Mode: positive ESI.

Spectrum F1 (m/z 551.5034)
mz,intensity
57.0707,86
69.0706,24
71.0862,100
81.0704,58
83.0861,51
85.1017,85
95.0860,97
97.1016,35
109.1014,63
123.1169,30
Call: Peaks explained: 95.0860 C7H11+, 71.0862 C5H11+, 57.0707 C4H9+. Best ion formula, uncertain: C35H67O4+. tR 528 s.

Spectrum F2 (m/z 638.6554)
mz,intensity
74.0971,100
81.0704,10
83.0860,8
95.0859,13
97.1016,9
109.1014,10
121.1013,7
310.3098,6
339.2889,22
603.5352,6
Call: Small ions: 95.0859 C7H11+, 81.0704 C6H9+, 74.0971 C4H12N+. Formula candidates: C40H84N3O2+ 0.20. tR 528 s.

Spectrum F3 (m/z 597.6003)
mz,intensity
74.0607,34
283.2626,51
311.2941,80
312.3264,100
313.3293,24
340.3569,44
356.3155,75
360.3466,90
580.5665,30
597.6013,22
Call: Composition C38H78NO3+; not identified further. The selected precursor is its M+1 isotope peak. tR 528 s.

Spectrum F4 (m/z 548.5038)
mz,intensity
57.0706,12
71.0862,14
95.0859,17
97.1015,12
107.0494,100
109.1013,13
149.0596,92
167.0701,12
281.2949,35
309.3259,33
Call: Likely Irganox 1076, CCCCCCCCCCCCCCCCCCOC(=O)CCc1cc(C(C)(C)C)c(O)c(C(C)(C)C)c1 or a close isomer (C35H62O3, [M+NH4]+). A better scan would help confirm this. Estimated probability 0.78. tR 529 s.
Possible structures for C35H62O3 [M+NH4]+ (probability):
- Irganox 1076, CCCCCCCCCCCCCCCCCCOC(=O)CCc1cc(C(C)(C)C)c(O)c(C(C)(C)C)c1 (0.78)
- other (0.22)

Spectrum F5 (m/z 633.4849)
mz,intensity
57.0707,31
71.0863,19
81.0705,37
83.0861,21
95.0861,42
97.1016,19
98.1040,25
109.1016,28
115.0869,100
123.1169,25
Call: Small ions: 115.0869 C5H11N2O+, 95.0861 C7H11+, 81.0705 C6H9+. Formula candidates: C37H65N2O6+ 0.08. tR 530 s.

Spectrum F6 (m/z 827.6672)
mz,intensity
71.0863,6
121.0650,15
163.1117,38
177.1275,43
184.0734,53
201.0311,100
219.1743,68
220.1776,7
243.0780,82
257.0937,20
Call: Small ions: 121.0650 C8H9O+, 71.0863 C5H11+. tR 530 s.

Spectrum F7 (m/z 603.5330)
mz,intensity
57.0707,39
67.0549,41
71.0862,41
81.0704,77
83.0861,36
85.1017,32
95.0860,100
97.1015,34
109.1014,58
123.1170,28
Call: Fragments: 109.1014 C8H13+, 95.0860 C7H11+, 81.0704 C6H9+, 71.0862 C5H11+, 67.0549 C5H7+, 57.0707 C4H9+. Best ion formula, uncertain: C39H71O4+. tR 531 s.

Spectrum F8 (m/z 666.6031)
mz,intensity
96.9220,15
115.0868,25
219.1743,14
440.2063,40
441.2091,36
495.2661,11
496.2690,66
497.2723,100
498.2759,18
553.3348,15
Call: Small ions: 115.0868 C5H11N2O+. tR 531 s.

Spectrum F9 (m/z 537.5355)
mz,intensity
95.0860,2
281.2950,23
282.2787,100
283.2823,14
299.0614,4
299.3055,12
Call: Main product ions: 299.3055 C18H39N2O+, 281.2950 C18H37N2+. Composition C34H69N2O2+; not identified further. tR 531 s.

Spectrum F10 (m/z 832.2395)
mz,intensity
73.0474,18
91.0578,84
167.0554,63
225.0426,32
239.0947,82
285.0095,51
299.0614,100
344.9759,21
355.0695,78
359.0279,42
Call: Likely siloxane background ion. Estimated probability 0.95. tR 532 s.

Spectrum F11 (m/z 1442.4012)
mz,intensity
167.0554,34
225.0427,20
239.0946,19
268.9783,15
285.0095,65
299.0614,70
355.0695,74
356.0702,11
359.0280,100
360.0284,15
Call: Likely siloxane background ion. Estimated probability 0.95. tR 533 s.

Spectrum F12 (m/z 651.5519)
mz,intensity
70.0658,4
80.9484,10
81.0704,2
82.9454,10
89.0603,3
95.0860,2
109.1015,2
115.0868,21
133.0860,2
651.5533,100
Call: Small ions: 115.0868 C5H11N2O+, 89.0603 C4H9O2+, 70.0658 C4H8N+. Possible markers: 89.0603 (polyethylene glycol unit), 70.0658 (proline immonium). tR 533 s.

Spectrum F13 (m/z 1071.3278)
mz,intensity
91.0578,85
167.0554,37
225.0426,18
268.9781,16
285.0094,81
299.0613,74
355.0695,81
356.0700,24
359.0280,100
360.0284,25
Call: Likely siloxane background ion. Estimated probability 0.95. tR 534 s.

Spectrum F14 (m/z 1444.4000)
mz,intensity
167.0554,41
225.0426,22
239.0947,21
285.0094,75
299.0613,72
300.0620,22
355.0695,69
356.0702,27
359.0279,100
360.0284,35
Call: Likely siloxane background ion. Estimated probability 0.95. tR 534 s.

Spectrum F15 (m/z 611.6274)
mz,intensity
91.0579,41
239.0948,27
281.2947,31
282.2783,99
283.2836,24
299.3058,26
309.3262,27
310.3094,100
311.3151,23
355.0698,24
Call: Unknown. tR 535 s.

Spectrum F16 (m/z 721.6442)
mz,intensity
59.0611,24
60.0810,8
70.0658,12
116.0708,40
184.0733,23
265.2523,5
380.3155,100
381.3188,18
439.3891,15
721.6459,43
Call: Small ions: 116.0708 C5H10NO2+, 70.0658 C4H8N+, 59.0611 C2H7N2+. tR 535 s.

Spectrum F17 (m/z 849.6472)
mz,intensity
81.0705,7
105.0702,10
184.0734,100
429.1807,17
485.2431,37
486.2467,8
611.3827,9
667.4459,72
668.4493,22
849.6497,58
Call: Small ions: 105.0702 C8H9+, 81.0705 C6H9+. tR 536 s.

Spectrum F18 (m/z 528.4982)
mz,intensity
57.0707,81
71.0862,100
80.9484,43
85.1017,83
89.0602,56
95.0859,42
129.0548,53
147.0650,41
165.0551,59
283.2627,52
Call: Assigned ions: 85.1017 C6H13+, 71.0862 C5H11+. Best ion formula, uncertain: C32H66NO4+. Estimated probability 0.69. tR 536 s.

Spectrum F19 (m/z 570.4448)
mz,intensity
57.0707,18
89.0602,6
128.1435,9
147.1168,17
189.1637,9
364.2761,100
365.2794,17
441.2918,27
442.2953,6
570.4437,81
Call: Small ions: 147.1168 C11H15+, 128.1435 C8H18N+, 57.0707 C4H9+. tR 537 s.

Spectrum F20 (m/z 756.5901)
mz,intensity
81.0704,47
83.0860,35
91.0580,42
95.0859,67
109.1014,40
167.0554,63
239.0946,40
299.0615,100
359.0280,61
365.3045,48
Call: Fragments: 109.1014 C8H13+, 95.0859 C7H11+, 81.0704 C6H9+. Best ion formula, uncertain: C43H83NO7P+. Estimated probability 0.85. tR 537 s.

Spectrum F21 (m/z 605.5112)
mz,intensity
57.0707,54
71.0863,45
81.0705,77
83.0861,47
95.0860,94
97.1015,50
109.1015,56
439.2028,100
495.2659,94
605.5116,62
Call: Fragment formulas: 109.1015 C8H13+, 95.0860 C7H11+, 81.0705 C6H9+. Best ion formula, uncertain: C36H70NaO5+. Estimated probability 0.69. tR 539 s.

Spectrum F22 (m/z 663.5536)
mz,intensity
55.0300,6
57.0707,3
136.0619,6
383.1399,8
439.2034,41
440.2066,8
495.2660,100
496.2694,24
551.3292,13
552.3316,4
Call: Composition C39H76NaO6+; not identified further. This ion alone may not settle the call. Much of the strong signal is not assigned to this ion. tR 539 s.

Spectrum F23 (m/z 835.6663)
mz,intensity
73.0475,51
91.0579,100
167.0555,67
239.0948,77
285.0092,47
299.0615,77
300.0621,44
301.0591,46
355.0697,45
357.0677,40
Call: Best ion formula, uncertain: C47H93N2NaO6P+. This spectrum alone may not be enough to confirm it. tR 539 s.

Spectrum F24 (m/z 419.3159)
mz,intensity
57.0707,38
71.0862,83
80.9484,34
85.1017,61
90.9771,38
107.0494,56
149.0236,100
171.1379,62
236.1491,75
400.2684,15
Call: Ion C26H43O4+, likely [M+H]+ of C26H42O4; structure open. Class: Benzene and substituted derivatives. A better scan would help confirm this. Estimated probability 0.83. tR 539 s.
Possible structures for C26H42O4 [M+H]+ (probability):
- Maxacalcitol, C=C1C(=CC=C2CCCC3(C)C2CCC3C(C)OCCC(C)(C)O)CC(O)CC1O (0.12)
- Diisononyl phthalate, CC(C)CCCCCCOC(=O)c1ccccc1C(=O)OCCCCCCC(C)C (0.10)
- Bis(3,5,5-trimethylhexyl) phthalate, CC(CCOC(=O)c1ccccc1C(=O)OCCC(C)CC(C)(C)C)CC(C)(C)C (0.05)
- Octyl decyl phthalate, CCCCCCCCCCOC(=O)c1ccccc1C(=O)OCCCCCCCC (0.03)
- 2-(16-methylheptadecoxycarbonyl)benzoic acid, CC(C)CCCCCCCCCCCCCCCOC(=O)c1ccccc1C(=O)O (0.03)
- other (0.67)

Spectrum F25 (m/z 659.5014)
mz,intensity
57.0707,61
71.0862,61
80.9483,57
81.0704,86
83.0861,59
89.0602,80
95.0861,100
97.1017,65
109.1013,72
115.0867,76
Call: Small ions: 95.0861 C7H11+, 89.0602 C4H9O2+, 81.0704 C6H9+. Possible markers: 89.0602 (polyethylene glycol unit). tR 540 s.

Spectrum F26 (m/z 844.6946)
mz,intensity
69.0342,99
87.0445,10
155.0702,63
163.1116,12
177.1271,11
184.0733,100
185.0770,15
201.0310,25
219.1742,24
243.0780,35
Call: Small ions: 87.0445 C4H7O2+, 69.0342 C4H5O+. tR 541 s.

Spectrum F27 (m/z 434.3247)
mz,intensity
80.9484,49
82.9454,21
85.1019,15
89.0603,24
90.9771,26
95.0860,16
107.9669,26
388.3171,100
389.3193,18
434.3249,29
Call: Small ions: 95.0860 C7H11+, 89.0603 C4H9O2+, 85.1019 C6H13+. Possible markers: 89.0603 (polyethylene glycol unit). tR 541 s.

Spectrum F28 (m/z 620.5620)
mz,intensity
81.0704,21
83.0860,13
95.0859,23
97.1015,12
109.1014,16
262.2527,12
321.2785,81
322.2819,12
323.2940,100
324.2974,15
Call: Assigned ions: 109.1014 C8H13+, 95.0859 C7H11+, 81.0704 C6H9+. Ion C39H74NO4+, likely [M+NH4]+ of C39H70O4; structure open. tR 544 s.

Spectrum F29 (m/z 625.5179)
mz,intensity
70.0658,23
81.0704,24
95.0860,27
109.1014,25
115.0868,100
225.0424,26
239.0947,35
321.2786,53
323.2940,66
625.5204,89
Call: Small ions: 115.0868 C5H11N2O+, 109.1014 C8H13+, 95.0860 C7H11+. tR 545 s.

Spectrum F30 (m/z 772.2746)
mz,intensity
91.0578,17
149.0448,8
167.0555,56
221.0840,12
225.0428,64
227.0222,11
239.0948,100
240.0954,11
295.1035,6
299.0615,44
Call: Likely siloxane background ion. Estimated probability 0.95. tR 545 s.

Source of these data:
Sample origin: Mus musculus
Instrument: Q Exactive Plus
Strain: Neuro-2a
Material: cells
Treatment: untreated control
Dose: 0
Dataset: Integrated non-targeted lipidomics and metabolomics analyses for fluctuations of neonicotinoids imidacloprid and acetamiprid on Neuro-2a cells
